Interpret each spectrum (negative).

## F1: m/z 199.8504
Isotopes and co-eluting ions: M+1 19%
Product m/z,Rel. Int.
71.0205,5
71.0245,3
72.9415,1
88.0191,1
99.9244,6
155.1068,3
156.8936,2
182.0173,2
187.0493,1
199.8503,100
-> Likely inorganic or metal-containing ion. A better scan would help confirm this. Eluted at 621 s. CE 21.5.

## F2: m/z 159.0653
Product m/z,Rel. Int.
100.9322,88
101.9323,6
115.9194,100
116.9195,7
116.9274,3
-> Likely inorganic or metal-containing ion. The spectrum may be mixed. Eluted at 621 s. CE 21.5.

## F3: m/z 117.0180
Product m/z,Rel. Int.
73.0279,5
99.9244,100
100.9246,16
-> Likely inorganic or metal-containing ion. The spectrum may be mixed. Eluted at 621 s. CE 21.5.

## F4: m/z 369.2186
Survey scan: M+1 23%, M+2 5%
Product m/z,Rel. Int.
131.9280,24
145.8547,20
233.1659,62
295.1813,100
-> Best ion formula, uncertain: C22H29N2O3-. Eluted at 622 s. CE 21.5.
Fragment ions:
295.1813 C19H23N2O- (loss of C3H6O2)
233.1659 C14H21N2O-

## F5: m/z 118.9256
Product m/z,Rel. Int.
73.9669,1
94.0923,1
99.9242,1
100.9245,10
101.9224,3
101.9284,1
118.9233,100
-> Likely inorganic or metal-containing ion. The spectrum may be mixed. Eluted at 622 s. CE 21.5.

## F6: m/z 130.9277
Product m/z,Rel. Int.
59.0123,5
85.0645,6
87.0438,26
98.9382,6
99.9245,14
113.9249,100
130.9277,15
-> Likely inorganic or metal-containing ion. Eluted at 622 s. CE 21.5.

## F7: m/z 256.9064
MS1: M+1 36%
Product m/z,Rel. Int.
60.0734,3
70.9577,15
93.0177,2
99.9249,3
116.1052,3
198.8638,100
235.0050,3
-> Likely inorganic or metal-containing ion. Eluted at 623 s. CE 21.5.

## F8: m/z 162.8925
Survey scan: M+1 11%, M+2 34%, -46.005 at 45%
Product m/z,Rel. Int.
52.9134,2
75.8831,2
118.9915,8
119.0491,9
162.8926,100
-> Likely inorganic or metal-containing ion. A better scan would help confirm this. Eluted at 623 s. CE 21.5.

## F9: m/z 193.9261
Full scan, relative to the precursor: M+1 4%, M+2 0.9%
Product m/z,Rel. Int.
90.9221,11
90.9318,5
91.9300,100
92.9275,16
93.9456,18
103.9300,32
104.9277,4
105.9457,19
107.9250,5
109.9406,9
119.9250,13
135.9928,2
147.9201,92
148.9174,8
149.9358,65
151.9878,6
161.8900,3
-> Likely inorganic or metal-containing ion. Eluted at 624 s. CE 21.5.

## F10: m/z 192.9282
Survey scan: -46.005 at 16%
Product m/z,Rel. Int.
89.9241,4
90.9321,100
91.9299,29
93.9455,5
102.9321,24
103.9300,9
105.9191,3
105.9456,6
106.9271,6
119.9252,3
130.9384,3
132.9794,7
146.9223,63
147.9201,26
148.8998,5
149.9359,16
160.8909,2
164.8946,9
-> Likely inorganic or metal-containing ion. Eluted at 624 s. CE 21.5.

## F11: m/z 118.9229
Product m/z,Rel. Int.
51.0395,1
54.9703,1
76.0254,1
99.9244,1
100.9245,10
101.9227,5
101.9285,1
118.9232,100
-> Likely inorganic or metal-containing ion. The spectrum may be mixed. Eluted at 624 s. CE 21.5.

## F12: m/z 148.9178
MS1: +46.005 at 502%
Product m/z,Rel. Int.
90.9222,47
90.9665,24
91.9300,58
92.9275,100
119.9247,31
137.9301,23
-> Likely inorganic or metal-containing ion. Eluted at 625 s. CE 21.5.

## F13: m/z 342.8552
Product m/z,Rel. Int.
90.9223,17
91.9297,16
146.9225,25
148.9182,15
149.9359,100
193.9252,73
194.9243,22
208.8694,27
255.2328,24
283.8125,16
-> Likely inorganic or metal-containing ion. Eluted at 626 s. CE 21.5.

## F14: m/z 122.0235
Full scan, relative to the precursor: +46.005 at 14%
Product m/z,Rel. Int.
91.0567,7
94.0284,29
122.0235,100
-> Likely inorganic or metal-containing ion. A better scan would help confirm this. Eluted at 626 s. CE 21.5.

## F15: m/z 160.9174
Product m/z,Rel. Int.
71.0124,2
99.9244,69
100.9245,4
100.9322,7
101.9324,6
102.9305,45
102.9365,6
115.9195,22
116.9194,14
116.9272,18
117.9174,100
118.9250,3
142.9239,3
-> Likely inorganic or metal-containing ion. The spectrum may be mixed. Eluted at 627 s. CE 21.5.

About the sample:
Species: Solanum lycopersicum
MS platform: Thermo Q Exactive Plus Orbitrap
Preparation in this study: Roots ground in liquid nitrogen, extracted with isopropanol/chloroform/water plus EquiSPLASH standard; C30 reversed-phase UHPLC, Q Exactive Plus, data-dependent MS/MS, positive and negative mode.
Treatment: hypoxia (48 h waterlogging)
Material: roots
Extract: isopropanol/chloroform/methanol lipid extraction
Strain: Moneymaker
Method: C30 reversed phase, negative mode
Study: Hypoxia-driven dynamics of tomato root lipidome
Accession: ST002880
